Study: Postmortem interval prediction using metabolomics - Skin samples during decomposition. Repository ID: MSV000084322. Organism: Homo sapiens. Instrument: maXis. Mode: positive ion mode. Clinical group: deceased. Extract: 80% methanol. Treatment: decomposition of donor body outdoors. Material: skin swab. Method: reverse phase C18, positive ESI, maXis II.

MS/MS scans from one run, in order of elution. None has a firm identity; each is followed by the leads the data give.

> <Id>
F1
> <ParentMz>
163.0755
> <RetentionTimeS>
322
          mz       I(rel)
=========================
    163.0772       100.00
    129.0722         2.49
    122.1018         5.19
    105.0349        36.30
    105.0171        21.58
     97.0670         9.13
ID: Ion formula C10H11O2+; adduct and structure open. A better scan would help confirm this. Estimated probability 0.97.
Peak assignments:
- 105.0349 = C7H5O+ loss of C3H6O
- 163.0772 = C10H11O2+ (precursor)
Ranked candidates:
- Benzoylacetone, CC(=O)CC(=O)c1ccccc1 as [M+H]+: 21%
- Allyl benzoate, C=CCOC(=O)c1ccccc1 as [M+H]+: 9%
- 3-hydroxypropyl benzoate, O=C(OCCCO)c1ccccc1 as [M+H-H2O]+: 8%
- not listed: 62%

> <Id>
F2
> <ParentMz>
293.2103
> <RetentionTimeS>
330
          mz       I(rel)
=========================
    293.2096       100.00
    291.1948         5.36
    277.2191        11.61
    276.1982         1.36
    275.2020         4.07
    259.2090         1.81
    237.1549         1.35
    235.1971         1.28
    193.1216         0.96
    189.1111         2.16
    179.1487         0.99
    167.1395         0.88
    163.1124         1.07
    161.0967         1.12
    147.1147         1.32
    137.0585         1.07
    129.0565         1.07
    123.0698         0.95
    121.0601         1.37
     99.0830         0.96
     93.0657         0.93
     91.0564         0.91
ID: Ion formula probably C18H29O3+.

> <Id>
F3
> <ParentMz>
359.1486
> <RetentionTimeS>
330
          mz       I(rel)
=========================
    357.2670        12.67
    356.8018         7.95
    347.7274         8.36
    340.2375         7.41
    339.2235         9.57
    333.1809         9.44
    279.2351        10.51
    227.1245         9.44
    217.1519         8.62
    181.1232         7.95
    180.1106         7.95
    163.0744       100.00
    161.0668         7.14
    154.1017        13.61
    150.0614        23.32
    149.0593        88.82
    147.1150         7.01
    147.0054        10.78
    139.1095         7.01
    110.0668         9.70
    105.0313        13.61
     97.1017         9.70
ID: C20H23O6+; most likely C20H22O6 as [M+H]+. No structure assigned. Estimated probability 0.76.
Peak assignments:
- 97.1017 = C7H13+
- 149.0593 = C9H9O2+
- 163.0744 = C10H11O2+
- 181.1232 = C11H17O2+
Ranked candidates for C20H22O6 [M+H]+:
- Triethylene glycol dibenzoate, O=C(OCCOCCOCCOC(=O)c1ccccc1)c1ccccc1: 26%
- not listed: 74%

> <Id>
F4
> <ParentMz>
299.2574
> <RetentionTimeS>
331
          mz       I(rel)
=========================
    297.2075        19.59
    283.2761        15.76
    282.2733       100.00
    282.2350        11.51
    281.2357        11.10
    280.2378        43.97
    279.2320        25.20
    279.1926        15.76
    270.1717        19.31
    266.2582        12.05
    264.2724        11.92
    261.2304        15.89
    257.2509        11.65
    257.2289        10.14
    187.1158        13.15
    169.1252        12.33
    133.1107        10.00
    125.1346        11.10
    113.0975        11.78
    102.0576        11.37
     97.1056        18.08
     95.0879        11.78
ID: Ion formula probably C18H35O3+. Much of the strong signal is not assigned to this ion.

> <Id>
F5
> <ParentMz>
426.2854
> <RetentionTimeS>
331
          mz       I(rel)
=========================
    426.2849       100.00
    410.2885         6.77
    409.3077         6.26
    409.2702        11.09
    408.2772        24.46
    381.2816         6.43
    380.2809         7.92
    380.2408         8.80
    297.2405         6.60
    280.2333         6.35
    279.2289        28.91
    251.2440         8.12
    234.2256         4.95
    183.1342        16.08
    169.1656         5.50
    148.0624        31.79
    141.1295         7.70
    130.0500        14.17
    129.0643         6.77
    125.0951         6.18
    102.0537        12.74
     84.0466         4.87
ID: Ion formula probably C23H40NO6+.

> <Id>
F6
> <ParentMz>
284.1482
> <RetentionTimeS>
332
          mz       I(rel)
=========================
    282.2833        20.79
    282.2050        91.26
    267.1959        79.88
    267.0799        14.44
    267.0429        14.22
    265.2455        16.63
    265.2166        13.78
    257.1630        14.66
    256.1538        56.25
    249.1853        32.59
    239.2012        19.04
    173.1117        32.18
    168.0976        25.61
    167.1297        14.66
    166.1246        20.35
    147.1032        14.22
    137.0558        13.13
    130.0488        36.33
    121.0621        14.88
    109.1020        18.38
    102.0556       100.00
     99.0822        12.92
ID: Mass differences fit CO to 256.1538. Low-mass fragments fit 109.1020 C8H13+, 102.0556 C4H8NO2+, 99.0822 C6H11O+. No formula scored well. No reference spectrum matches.

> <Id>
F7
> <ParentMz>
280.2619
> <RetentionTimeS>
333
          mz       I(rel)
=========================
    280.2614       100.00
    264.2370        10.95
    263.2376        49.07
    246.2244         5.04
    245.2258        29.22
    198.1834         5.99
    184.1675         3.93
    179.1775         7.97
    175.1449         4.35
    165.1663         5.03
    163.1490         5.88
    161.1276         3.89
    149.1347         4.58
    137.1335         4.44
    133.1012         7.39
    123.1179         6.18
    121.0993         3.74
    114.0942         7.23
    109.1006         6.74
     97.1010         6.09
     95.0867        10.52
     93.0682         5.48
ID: A weak lead: FA 18:2 amide, C18H33NO, [M+H]+. Estimated probability 0.65.
Peak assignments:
- 93.0682 = C7H9+
- 95.0867 = C7H11+
- 97.1010 = C7H13+
- 109.1006 = C8H13+
- 123.1179 = C9H15+
- 133.1012 = C10H13+
- 137.1335 = C10H17+
- 163.1490 = C12H19+
- 198.1834 = C12H24NO+ loss of C6H10
- 245.2258 = C18H29+ loss of H2O + NH3
- 246.2244 = C17H28N+ loss of CH6O
- 263.2376 = C18H31O+ loss of NH3
- 280.2614 = C18H34NO+ (precursor)

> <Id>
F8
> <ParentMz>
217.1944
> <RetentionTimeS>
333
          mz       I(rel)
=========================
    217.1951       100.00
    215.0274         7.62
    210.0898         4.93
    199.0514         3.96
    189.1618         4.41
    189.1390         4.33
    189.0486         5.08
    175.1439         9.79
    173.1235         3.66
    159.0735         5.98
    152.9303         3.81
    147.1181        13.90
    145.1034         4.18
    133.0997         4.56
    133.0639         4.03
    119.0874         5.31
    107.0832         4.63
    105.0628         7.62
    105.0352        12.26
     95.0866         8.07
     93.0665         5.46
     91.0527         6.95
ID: Ion formula probably C16H25+.

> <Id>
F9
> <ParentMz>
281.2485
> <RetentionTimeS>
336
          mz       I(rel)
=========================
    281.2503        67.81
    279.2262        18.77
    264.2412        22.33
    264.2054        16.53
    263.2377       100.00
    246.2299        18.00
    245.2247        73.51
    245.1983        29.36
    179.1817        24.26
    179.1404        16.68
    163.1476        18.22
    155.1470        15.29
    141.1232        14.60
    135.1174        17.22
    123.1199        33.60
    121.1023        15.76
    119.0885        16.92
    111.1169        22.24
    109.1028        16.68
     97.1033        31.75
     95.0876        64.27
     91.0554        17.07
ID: Ion formula C18H33O2+; adduct and structure open.

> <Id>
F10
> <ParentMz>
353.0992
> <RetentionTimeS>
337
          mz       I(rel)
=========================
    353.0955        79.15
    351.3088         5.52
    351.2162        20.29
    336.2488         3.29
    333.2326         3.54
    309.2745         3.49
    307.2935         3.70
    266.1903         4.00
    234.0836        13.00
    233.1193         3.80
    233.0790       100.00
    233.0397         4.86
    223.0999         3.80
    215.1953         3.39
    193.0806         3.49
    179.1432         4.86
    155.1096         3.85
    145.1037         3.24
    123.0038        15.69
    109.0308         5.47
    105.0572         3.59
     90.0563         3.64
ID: C18H18NaO6+; most likely C18H18O6 as [M+Na]+. No structure assigned. A better scan would help confirm this. Estimated probability 0.84.
Peak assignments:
- 123.0038 = C4H4NaO3+
- 233.0397 = C10H10NaO5+
Ranked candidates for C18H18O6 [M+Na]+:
- O=C(OCCOCCOC(=O)c1ccccc1O)c1ccccc1 (in silico): 18%
- not listed: 82%

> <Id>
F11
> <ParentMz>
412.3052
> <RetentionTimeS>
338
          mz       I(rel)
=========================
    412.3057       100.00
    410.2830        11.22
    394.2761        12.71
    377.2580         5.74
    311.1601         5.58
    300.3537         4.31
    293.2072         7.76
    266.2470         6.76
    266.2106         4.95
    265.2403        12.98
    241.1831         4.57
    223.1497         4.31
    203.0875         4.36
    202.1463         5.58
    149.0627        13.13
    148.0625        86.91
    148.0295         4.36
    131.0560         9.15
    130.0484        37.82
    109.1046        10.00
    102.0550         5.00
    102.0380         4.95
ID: C23H42NO5+; most likely C23H41NO5 as [M+H]+. No structure assigned.

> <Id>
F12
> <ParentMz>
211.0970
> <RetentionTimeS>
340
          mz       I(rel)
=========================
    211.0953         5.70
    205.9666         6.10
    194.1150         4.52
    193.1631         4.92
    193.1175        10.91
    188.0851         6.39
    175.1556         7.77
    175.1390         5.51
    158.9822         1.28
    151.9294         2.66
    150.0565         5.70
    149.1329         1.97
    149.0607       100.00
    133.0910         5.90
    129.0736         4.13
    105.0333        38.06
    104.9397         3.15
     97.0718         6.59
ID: [M+H]+ of C11H14O4, probably 2-(2-Hydroxyethoxy)ethyl benzoate, O=C(OCCOCCO)c1ccccc1. Class: Benzene and substituted derivatives. A better scan would help confirm this. Estimated probability 0.77.
Peak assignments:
- 105.0333 = C7H5O+ benzoyl
- 149.0607 = C9H9O2+ (*CCOC(=O)c1ccccc1)
- 211.0953 = C11H15O4+ (precursor)
Ranked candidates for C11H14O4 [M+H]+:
- 2-(2-Hydroxyethoxy)ethyl benzoate, O=C(OCCOCCO)c1ccccc1: 77%
- not listed: 23%

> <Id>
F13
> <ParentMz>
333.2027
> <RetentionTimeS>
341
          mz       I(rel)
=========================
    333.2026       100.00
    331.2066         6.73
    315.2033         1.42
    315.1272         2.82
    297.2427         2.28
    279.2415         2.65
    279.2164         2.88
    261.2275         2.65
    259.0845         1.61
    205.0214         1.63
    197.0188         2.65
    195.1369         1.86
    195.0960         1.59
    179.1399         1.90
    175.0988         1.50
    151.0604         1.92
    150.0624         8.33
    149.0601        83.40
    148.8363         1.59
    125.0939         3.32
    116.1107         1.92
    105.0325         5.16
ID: Ion formula probably C20H29O4+. A better scan would help confirm this. Estimated probability 0.77.
Peak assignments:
- 105.0325 = C7H5O+
- 149.0601 = C9H9O2+
- 333.2026 = C20H29O4+ (precursor)

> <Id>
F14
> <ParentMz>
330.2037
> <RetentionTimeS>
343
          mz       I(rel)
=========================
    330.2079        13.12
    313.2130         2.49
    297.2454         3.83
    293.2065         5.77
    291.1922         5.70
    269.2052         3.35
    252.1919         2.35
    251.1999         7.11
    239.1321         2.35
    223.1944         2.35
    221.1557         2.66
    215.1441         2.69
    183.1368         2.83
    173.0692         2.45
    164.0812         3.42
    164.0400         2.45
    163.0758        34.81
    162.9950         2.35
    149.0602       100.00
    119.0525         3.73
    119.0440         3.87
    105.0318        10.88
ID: Ion formula probably C20H28NO3+. A better scan would help confirm this. Estimated probability 0.82.
Peak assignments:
- 105.0318 = C7H5O+
- 149.0602 = C9H9O2+
- 163.0758 = C10H11O2+
- 330.2079 = C20H28NO3+ (precursor)

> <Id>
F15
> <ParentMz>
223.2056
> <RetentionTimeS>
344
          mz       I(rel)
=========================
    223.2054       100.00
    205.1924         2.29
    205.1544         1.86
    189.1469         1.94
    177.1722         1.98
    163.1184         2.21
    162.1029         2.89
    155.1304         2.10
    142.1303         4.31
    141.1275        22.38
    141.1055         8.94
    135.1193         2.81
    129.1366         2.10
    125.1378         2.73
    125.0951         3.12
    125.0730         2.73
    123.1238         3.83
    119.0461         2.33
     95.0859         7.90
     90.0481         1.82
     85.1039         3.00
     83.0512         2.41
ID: Ion formula C15H27O+; adduct and structure open.

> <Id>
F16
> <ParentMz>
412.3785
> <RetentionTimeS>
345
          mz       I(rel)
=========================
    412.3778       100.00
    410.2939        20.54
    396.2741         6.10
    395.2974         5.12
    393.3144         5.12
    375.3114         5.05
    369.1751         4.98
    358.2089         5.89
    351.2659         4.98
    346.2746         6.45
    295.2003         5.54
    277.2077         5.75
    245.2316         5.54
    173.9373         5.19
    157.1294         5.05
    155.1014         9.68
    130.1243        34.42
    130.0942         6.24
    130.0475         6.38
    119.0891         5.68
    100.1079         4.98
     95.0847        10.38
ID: Ion formula probably C25H50NO3+. A better scan would help confirm this.

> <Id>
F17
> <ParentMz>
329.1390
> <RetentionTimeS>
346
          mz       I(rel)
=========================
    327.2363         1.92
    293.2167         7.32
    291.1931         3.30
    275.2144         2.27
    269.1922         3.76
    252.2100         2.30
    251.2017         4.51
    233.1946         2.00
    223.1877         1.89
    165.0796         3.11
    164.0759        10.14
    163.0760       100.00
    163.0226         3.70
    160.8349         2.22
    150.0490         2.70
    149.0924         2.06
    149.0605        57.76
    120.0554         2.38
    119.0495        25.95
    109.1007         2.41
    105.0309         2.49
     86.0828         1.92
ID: C19H21O5+; most likely C19H20O5 as [M+H]+. No structure assigned. A better scan would help confirm this. Estimated probability 0.77.
Peak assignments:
- 119.0495 = C8H7O+
- 149.0605 = C9H9O2+
- 163.0760 = C10H11O2+

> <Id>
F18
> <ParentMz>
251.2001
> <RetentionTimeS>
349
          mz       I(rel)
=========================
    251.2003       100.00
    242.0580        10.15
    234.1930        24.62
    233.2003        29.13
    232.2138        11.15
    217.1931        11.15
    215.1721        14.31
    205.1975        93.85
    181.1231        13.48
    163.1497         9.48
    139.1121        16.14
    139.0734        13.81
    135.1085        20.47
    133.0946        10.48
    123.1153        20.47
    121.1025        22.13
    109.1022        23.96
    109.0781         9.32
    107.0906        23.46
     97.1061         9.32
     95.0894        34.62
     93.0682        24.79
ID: Ion formula probably C16H27O2+. Estimated probability 0.57.
Peak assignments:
- 93.0682 = C7H9+
- 109.1022 = C8H13+
- 121.1025 = C9H13+
- 123.1153 = C9H15+
- 139.1121 = C9H15O+
- 163.1497 = C12H19+ loss of C4H8O2
- 181.1231 = C11H17O2+ loss of C5H10
- 205.1975 = C15H25+ loss of CH2O2
- 251.2003 = C16H27O2+ (precursor)
Ranked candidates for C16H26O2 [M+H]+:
- caryophyllene formate, CC12CCCC(OC=O)(C1)C1CC(C)(C)C1CC2: 9%
- (4,4,8-trimethyl-2-tricyclo[6.3.1.01,5]dodecanyl) formate, CC12CCCC3(C1)C(OC=O)CC(C)(C)C3CC2: 7%
- CC1(C)CCCC2(OC=O)C(C)(C)C3CCC12C3: 4%
- C=CC(C)(CCC=C(C)CCC=C(C)C)OC=O: 3%
- not listed: 77%

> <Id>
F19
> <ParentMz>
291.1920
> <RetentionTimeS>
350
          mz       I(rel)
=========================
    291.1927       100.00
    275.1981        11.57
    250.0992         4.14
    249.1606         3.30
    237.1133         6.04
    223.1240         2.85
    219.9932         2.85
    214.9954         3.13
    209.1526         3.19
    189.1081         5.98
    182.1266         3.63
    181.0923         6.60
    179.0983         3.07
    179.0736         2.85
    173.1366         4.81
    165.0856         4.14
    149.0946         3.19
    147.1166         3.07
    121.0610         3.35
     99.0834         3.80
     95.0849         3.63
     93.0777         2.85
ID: Ion formula probably C18H27O3+. A better scan would help confirm this.

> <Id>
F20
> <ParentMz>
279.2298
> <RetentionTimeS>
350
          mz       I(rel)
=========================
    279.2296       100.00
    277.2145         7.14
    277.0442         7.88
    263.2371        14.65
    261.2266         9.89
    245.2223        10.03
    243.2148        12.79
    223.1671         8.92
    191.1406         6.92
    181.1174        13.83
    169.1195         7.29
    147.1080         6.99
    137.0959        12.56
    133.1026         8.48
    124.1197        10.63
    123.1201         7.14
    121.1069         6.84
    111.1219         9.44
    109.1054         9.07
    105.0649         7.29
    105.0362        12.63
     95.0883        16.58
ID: Ion formula C18H31O2+; adduct and structure open. A better scan would help confirm this.

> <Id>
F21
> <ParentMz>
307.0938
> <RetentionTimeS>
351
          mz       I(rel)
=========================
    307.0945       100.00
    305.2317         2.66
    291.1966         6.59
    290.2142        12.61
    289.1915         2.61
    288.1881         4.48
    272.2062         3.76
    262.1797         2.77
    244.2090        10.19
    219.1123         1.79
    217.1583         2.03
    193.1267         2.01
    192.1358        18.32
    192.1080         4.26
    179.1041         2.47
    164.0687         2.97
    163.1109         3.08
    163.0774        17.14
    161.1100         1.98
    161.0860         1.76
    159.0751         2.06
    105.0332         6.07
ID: Ion formula probably C17H16NaO4+. A better scan would help confirm this.

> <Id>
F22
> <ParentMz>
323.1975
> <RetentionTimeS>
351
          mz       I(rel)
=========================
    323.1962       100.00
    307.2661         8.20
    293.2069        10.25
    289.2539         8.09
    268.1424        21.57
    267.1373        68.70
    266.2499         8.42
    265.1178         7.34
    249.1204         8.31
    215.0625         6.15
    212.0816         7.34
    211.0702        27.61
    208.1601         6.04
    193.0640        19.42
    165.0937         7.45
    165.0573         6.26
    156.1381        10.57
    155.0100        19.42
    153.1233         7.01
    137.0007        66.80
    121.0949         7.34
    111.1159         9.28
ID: [M+H]+ of C15H31O5P; best candidate, uncertain: butyl 3-dibutoxyphosphorylpropanoate, CCCCOC(=O)CCP(=O)(OCCCC)OCCCC. A better scan would help confirm this. Estimated probability 0.65.
Peak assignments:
- 111.1159 = C8H15+
- 137.0007 = C3H6O4P+
- 155.0100 = C3H8O5P+
- 193.0640 = C7H14O4P+
- 265.1178 = C11H22O5P+ loss of C4H10
- 267.1373 = C11H24O5P+ loss of C4H8
- 323.1962 = C15H32O5P+ (precursor)
Ranked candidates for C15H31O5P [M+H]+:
- butyl 3-dibutoxyphosphorylpropanoate, CCCCOC(=O)CCP(=O)(OCCCC)OCCCC: 65%
- not listed: 35%
